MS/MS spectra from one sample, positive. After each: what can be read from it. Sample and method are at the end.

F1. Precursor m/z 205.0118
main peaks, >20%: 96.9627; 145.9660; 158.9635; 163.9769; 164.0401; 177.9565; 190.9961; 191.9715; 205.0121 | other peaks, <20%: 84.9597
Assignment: Likely inorganic or metal-containing ion. (p = 0.80). RT 10.0 min.

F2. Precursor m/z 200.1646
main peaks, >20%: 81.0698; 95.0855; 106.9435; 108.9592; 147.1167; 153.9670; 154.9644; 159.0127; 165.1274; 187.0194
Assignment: Ion formula C11H22NO2+; adduct and structure open. This scan alone may not settle the call. Some main peaks are unassigned, so the spectrum may be mixed. RT 10.0 min.

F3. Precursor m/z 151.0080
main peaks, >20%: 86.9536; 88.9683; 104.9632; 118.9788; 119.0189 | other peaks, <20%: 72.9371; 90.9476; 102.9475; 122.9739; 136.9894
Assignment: Likely inorganic or metal-containing ion. (p = 0.80). RT 10.0 min.

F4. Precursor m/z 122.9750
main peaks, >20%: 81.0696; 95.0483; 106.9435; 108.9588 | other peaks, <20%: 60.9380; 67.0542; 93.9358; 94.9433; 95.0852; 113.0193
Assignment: Likely inorganic or metal-containing ion. This scan alone may not settle the call. (p = 0.78). RT 10.0 min.

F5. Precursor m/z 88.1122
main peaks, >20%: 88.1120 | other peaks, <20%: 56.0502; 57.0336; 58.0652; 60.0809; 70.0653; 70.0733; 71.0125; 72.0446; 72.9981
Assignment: Ion C5H14N+, likely [M+H]+ of C5H13N; structure open. RT 10.0 min.

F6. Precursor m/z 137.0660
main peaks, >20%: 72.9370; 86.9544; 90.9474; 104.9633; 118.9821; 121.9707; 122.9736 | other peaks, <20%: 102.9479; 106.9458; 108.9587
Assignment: Likely inorganic or metal-containing ion. (p = 0.80). RT 10.0 min.

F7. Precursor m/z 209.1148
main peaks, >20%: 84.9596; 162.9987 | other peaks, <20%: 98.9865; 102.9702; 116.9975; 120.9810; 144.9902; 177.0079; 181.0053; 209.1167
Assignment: Ion formula probably C10H18NaO3+. This ion alone may not settle the call. Some main peaks are unassigned, so the spectrum may be mixed. RT 10.0 min.

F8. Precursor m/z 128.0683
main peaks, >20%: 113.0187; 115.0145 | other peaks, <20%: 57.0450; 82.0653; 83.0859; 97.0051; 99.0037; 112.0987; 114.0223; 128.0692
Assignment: Ion formula C4H11NNaO2+; adduct and structure open. This ion alone may not settle the call. Some main peaks are unassigned, so the spectrum may be mixed. RT 10.0 min.

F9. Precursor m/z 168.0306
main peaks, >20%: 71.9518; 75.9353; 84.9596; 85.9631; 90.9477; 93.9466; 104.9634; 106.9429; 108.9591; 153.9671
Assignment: Likely inorganic or metal-containing ion. (p = 0.80). RT 10.0 min.

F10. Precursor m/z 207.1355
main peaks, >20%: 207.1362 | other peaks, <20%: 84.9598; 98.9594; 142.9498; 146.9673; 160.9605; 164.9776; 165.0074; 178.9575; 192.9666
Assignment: Ion formula C11H20NaO2+; adduct and structure open. This ion alone may not settle the call. RT 10.0 min.

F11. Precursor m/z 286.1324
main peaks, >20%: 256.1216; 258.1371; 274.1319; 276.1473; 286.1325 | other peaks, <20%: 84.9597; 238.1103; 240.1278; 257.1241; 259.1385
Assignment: Neutral losses: CO to 258.1371, CH2O to 256.1216. RT 10.0 min.

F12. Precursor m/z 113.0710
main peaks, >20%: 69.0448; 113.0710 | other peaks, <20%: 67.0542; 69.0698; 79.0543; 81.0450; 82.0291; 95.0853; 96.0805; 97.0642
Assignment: [M+H]+ of C5H8N2O; best candidate, uncertain: OCCn1ccnc1. (p = 0.58). RT 10.0 min.
Peak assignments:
- 69.0448 = C3H5N2+
- 81.0450 = C4H5N2+
- 82.0291 = C4H4NO+
- 113.0710 = C5H9N2O+ precursor
Ranked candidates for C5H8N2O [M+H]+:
- OCCn1ccnc1 58%
- not listed 42%

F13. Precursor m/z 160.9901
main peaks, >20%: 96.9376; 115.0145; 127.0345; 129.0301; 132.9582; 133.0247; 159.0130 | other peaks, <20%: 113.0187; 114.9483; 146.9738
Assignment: Likely magnesium adduct ion: MgC7H5OS+. (p = 0.63). RT 10.0 min.

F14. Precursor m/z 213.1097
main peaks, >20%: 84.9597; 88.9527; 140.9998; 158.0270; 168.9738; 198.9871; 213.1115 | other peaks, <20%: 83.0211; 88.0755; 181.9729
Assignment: Unassigned. RT 10.0 min.

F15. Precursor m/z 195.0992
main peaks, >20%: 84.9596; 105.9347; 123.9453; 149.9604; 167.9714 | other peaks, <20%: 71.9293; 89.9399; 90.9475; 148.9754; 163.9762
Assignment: Likely inorganic or metal-containing ion. (p = 0.80). RT 10.0 min.

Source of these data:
Organism or sample type: Mus musculus
MS platform: Q Exactive HF
Material: pancreatic islets
Study: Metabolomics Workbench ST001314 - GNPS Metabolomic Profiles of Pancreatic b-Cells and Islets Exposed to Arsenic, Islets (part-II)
